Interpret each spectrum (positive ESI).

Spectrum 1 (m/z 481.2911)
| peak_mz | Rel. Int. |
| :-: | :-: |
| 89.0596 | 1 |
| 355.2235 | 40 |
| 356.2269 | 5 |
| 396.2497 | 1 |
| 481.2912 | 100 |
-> C28H42NaO5+; most likely C28H42O5 as [M+Na]+. No structure assigned. Likely class: Prenol lipids. Estimated probability 0.84. RT 453 s.
Assigned peaks: 481.2912 = C28H42NaO5+ precursor; 355.2235 = C21H32NaO3+
Candidates for C28H42O5 [M+Na]+, with the chance of each: Chaxine B, CC(C)C(C)C=CC(C)C1CCC2C(=CC(=O)OC3(C)CCC(O)CC3=O)C(=O)CCC21C 30%; CC(C)C(C)C=CC(C)C1CCC2C(=CC(=O)OC3CCC(C)(O)C(=O)C3)C(=O)CCC21C 5%; not listed 65%

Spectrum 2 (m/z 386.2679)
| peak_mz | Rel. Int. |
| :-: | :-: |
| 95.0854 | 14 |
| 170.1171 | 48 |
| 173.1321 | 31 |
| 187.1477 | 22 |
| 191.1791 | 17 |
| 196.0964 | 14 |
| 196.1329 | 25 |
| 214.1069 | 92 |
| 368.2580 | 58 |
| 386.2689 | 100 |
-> C24H36NO3+; most likely C24H35NO3 as [M+H]+. No structure assigned. Estimated probability 0.89. RT 432 s.
Assigned peaks: 386.2689 = C24H36NO3+ precursor; 368.2580 = C24H34NO2+ (H2O lost); 196.1329 = C11H18NO2+; 196.0964 = C10H14NO3+; 191.1791 = C14H23+; 187.1477 = C14H19+; 173.1321 = C13H17+; 170.1171 = C9H16NO2+; 95.0854 = C7H11+

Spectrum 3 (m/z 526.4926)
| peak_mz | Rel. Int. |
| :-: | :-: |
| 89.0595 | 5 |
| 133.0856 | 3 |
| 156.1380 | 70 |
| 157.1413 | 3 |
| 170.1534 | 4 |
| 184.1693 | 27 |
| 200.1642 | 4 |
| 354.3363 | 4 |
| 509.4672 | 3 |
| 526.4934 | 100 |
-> Tentative composition C31H64N3O3+. A better scan would help confirm this. Estimated probability 0.69. RT 449 s.
Assigned peaks: 526.4934 = C31H64N3O3+ precursor; 509.4672 = C31H61N2O3+ (NH3 lost); 354.3363 = C22H44NO2+; 200.1642 = C11H22NO2+; 184.1693 = C11H22NO+; 170.1534 = C10H20NO+; 156.1380 = C9H18NO+

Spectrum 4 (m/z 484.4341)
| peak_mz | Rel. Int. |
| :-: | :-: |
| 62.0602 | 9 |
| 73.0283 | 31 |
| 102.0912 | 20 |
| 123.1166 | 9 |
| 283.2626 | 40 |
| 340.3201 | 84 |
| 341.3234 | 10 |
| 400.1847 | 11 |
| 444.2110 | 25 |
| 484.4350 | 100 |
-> Tentative composition C29H58NO4+. Estimated probability 0.88. RT 439 s.
Assigned peaks: 484.4350 = C29H58NO4+ precursor; 340.3201 = C21H42NO2+; 283.2626 = C18H35O2+; 123.1166 = C9H15+; 102.0912 = C5H12NO+; 73.0283 = C3H5O2+; 62.0602 = C2H8NO+

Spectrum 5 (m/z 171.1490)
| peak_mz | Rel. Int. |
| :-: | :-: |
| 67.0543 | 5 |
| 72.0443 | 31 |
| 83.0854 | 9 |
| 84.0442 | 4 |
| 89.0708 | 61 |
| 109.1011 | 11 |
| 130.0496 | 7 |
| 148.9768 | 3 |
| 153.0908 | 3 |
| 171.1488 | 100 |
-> Tentatively 3-Cyclohexyl-1,1-dimethylurea, CN(C)C(=O)NC1CCCCC1 (C9H18N2O, [M+H]+). Estimated probability 0.62. RT 434 s.
Assigned peaks: 171.1488 = C9H19N2O+ precursor; 109.1011 = C8H13+ (CH6N2O lost); 89.0708 = C3H9N2O+ (C6H10 lost); 84.0442 = C4H6NO+ (C5H13N lost); 83.0854 = C6H11+ (C3H8N2O lost); 72.0443 = C3H6NO+ (C6H13N lost); 67.0543 = C5H7+
Candidates for C9H18N2O [M+H]+, with the chance of each: 3-Cyclohexyl-1,1-dimethylurea, CN(C)C(=O)NC1CCCCC1 62%; not listed 38%

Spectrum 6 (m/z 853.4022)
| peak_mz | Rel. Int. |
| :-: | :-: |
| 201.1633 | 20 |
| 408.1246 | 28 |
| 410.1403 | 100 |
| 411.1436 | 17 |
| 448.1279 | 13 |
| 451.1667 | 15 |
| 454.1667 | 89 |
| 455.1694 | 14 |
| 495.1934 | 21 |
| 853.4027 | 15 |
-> No formula scored well. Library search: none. RT 440 s.

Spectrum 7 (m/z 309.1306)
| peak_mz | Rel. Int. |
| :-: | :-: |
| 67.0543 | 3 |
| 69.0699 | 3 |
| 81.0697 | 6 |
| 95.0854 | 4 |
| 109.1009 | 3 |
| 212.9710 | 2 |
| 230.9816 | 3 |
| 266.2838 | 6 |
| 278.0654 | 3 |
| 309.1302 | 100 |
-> By mass alone: 109.1009 C8H13+, 95.0854 C7H11+, 81.0697 C6H9+, 69.0699 C5H9+, 67.0543 C5H7+. No formula scored well. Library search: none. RT 434 s.

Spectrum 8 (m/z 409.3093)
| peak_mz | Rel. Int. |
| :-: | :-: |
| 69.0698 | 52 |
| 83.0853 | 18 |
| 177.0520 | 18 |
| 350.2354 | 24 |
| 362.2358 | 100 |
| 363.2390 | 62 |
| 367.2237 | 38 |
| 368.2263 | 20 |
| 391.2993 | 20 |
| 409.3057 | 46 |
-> Tentative composition C28H41O2+. Some main peaks are unassigned, so the spectrum may be mixed. RT 432 s.

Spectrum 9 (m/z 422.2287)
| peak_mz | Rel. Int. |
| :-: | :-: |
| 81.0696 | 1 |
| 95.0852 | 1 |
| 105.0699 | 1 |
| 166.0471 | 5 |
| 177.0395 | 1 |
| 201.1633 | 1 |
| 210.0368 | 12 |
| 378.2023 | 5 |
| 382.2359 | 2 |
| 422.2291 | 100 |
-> Tentative composition C24H33NNaO4+. RT 438 s.

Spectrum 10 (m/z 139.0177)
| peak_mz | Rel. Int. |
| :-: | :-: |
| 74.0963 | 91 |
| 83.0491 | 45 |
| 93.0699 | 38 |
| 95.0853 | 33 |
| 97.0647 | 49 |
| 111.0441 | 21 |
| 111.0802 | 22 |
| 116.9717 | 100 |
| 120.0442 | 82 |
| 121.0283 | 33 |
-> No formula scored well. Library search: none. RT 450 s.

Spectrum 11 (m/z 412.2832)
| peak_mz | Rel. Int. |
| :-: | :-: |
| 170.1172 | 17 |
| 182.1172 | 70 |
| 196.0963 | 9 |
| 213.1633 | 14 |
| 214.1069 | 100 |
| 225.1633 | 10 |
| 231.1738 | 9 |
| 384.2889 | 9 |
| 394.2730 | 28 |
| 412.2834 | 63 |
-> The ion is C26H38NO3+. Estimated probability 0.99. RT 453 s.
Assigned peaks: 412.2834 = C26H38NO3+ precursor; 394.2730 = C26H36NO2+ (H2O lost); 384.2889 = C25H38NO2+ (CO lost); 231.1738 = C16H23O+; 225.1633 = C17H21+; 213.1633 = C16H21+; 196.0963 = C10H14NO3+; 182.1172 = C10H16NO2+; 170.1172 = C9H16NO2+

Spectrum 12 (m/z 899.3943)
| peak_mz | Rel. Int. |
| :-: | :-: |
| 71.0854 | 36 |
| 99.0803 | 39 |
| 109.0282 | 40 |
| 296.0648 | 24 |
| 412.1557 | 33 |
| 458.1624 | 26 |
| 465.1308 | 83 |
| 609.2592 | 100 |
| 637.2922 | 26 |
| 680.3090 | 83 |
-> By mass alone: 109.0282 C6H5O2+, 99.0803 C6H11O+, 71.0854 C5H11+. No formula scored well. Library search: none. RT 441 s.

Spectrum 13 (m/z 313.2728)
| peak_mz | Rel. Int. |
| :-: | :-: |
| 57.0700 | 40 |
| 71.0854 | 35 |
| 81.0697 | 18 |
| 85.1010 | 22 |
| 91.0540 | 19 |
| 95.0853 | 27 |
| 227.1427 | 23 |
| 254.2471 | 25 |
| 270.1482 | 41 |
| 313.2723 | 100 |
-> The ion is C19H37O3+. Estimated probability 0.99. RT 444 s.
Assigned peaks: 313.2723 = C19H37O3+ precursor; 95.0853 = C7H11+; 91.0540 = C7H7+; 85.1010 = C6H13+; 81.0697 = C6H9+; 71.0854 = C5H11+; 57.0700 = C4H9+

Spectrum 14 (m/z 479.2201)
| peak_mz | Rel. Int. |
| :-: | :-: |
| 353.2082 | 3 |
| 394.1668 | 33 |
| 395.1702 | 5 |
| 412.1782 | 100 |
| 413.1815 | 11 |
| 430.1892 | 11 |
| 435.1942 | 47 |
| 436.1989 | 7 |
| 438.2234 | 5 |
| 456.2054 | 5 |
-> Candidate ion formulas, none certain: C24H35N2O6S+, score 0.14. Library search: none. RT 437 s.

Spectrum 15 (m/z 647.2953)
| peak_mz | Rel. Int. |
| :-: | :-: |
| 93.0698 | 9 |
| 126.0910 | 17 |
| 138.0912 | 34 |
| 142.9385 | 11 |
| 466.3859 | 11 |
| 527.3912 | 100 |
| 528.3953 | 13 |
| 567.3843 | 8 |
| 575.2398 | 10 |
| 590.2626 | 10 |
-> The ion is C39H44NaO7+. Another ion of the same compound would help confirm this. RT 446 s.

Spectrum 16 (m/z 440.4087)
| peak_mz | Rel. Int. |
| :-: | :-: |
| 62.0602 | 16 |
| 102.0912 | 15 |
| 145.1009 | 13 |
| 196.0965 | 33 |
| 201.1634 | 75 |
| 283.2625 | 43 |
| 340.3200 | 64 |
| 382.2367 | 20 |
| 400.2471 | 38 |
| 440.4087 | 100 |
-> Tentative composition C27H54NO3+. Estimated probability 0.56. RT 448 s.
Assigned peaks: 440.4087 = C27H54NO3+ precursor; 340.3200 = C21H42NO2+; 283.2625 = C18H35O2+; 201.1634 = C15H21+; 145.1009 = C11H13+; 102.0912 = C5H12NO+; 62.0602 = C2H8NO+
Candidates for C27H53NO3 [M+H]+, with the chance of each: CCCCCCCCCCCCCCCC(=O)OCCN1C(C)(C)CC(O)CC1(C)C (in silico) 14%; not listed 86%

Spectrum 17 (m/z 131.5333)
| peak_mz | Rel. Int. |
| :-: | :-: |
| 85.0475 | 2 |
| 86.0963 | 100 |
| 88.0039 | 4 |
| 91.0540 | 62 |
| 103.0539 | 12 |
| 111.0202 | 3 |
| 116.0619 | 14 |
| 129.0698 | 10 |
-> No formula scored well. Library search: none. RT 439 s.

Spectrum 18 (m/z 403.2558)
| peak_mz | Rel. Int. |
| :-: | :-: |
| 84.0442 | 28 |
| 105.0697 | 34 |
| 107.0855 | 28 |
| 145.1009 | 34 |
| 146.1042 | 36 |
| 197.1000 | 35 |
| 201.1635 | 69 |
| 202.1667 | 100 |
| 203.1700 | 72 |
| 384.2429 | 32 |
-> By mass alone: 145.1009 C11H13+, 107.0855 C8H11+, 105.0697 C8H9+, 84.0442 C4H6NO+. Commonly read as 84.0442 (glutamate or glutamine fragment), though other structures fit. No formula scored well. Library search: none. RT 439 s.

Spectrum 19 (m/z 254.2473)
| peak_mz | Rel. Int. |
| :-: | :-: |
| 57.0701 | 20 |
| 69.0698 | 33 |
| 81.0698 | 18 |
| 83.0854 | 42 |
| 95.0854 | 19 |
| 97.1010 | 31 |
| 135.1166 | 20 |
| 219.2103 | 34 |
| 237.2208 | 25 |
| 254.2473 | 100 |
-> C16H32NO+; most likely C16H31NO as [M+H]+. No structure assigned. Estimated probability 0.75. RT 433 s.
Assigned peaks: 254.2473 = C16H32NO+ precursor; 237.2208 = C16H29O+ (NH3 lost); 219.2103 = C16H27+ (H2O + NH3 lost); 135.1166 = C10H15+; 97.1010 = C7H13+; 95.0854 = C7H11+; 83.0854 = C6H11+; 81.0698 = C6H9+; 69.0698 = C5H9+; 57.0701 = C4H9+

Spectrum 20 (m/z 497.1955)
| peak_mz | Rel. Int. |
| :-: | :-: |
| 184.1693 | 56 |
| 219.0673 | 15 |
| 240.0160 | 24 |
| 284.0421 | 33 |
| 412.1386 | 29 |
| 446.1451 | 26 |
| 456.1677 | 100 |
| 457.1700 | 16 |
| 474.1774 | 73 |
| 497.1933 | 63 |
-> No formula scored well. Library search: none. RT 443 s.

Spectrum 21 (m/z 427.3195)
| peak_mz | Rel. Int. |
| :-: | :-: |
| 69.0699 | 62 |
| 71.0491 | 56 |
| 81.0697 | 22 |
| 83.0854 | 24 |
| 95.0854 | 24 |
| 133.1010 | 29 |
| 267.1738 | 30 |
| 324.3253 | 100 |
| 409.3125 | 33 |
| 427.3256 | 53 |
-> By mass alone: 133.1010 C10H13+, 95.0854 C7H11+, 83.0854 C6H11+, 81.0697 C6H9+, 71.0491 C4H7O+, 69.0699 C5H9+. No formula scored well. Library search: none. RT 431 s.

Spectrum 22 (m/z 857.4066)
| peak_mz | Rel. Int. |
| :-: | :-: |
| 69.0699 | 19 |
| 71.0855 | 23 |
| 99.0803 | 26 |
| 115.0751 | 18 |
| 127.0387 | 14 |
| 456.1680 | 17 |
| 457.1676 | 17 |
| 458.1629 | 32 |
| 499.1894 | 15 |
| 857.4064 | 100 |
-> By mass alone: 127.0387 C6H7O3+, 115.0751 C6H11O2+, 99.0803 C6H11O+, 71.0855 C5H11+, 69.0699 C5H9+. No formula scored well. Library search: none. RT 438 s.

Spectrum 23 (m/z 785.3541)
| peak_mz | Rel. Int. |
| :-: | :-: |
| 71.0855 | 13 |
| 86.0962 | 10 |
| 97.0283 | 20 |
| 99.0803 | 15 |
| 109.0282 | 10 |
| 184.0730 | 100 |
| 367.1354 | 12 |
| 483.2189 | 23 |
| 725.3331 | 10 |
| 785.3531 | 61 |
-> By mass alone: 109.0282 C6H5O2+, 99.0803 C6H11O+, 97.0283 C5H5O2+, 86.0962 C5H12N+, 71.0855 C5H11+. No formula scored well. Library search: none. RT 449 s.

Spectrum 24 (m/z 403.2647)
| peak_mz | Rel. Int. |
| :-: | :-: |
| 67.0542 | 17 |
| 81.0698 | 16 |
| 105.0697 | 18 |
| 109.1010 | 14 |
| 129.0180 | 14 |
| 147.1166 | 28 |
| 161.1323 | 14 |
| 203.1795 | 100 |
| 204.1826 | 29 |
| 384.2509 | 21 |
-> By mass alone: 161.1323 C12H17+, 147.1166 C11H15+, 129.0180 C5H5O4+, 109.1010 C8H13+, 105.0697 C8H9+, 81.0698 C6H9+, 67.0542 C5H7+. No formula scored well. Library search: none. RT 454 s.

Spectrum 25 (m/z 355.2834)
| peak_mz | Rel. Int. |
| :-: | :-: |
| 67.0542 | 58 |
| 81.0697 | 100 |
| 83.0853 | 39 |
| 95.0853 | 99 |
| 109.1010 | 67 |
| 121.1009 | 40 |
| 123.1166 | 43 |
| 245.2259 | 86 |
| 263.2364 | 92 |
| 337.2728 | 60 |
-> C21H39O4+; most likely C21H38O4 as [M+H]+. No structure assigned. Estimated probability 0.97. RT 450 s.
Assigned peaks: 337.2728 = C21H37O3+ (H2O lost); 263.2364 = C18H31O+ (C3H8O3 lost); 245.2259 = C18H29+; 123.1166 = C9H15+; 121.1009 = C9H13+; 109.1010 = C8H13+; 95.0853 = C7H11+; 83.0853 = C6H11+; 81.0697 = C6H9+; 67.0542 = C5H7+

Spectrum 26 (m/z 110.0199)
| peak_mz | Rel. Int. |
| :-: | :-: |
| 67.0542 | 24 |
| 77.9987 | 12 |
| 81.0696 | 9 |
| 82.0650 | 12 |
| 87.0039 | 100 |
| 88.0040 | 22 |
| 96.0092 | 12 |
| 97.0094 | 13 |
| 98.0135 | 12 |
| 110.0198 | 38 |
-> Probably not a sample metabolite as such: magnesium adduct ion, MgC2H4N3O+. A better scan would help confirm this. Estimated probability 0.89. RT 443 s.

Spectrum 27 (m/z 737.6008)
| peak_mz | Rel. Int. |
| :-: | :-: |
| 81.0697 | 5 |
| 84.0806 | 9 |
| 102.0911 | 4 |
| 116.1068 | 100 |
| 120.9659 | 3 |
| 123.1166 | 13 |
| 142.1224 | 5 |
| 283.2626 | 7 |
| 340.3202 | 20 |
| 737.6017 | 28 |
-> By mass alone: 142.1224 C8H16NO+, 123.1166 C9H15+, 116.1068 C6H14NO+, 84.0806 C5H10N+, 81.0697 C6H9+. Candidate ion formulas, none certain: C43H81N2O7+, score 0.25. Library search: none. RT 440 s.

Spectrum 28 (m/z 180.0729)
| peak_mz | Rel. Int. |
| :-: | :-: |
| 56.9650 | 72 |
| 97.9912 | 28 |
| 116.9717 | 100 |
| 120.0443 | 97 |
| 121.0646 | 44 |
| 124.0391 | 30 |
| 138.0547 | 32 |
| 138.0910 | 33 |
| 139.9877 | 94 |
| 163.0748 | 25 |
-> No formula scored well. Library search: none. RT 434 s.

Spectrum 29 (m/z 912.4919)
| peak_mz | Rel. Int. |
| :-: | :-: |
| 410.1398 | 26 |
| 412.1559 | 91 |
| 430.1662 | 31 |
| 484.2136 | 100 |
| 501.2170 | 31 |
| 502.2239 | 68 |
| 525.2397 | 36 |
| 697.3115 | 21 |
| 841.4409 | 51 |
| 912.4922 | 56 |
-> No formula scored well. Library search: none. RT 435 s.

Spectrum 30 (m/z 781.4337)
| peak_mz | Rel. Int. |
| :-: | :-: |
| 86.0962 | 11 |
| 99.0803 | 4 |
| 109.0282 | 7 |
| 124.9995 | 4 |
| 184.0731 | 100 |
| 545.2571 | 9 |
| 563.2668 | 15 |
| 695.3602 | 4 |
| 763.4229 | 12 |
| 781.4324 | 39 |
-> Losses from the precursor: H2O to 763.4229. By mass alone: 109.0282 C6H5O2+, 86.0962 C5H12N+. No formula scored well. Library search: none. RT 455 s.

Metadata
Organism or sample type: Alternaria
MS platform: Q Exactive
Preparation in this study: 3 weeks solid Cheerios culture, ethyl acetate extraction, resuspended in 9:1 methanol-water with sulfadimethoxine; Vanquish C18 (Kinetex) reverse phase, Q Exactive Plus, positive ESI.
Material: fungal culture extract
Extract: ethyl acetate
Method: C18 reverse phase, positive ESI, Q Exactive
Time: 3 weeks
Data set: Chemical and Genetic Fungal Diversity
Tags: LCMS, ALTERNARIA
